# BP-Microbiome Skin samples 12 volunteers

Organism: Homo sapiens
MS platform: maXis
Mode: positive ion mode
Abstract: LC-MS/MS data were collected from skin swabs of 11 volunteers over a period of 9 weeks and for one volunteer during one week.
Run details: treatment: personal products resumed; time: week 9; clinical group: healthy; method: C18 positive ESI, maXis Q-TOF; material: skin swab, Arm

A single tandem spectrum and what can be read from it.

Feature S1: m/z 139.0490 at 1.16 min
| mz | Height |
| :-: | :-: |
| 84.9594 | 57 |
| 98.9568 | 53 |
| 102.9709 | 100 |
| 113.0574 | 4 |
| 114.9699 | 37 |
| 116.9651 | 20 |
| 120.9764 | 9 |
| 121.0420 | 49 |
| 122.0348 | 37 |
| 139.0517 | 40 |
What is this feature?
The ion is C6H7N2O2+. This scan alone may not settle the call. Much of the strong signal is not assigned to this ion.
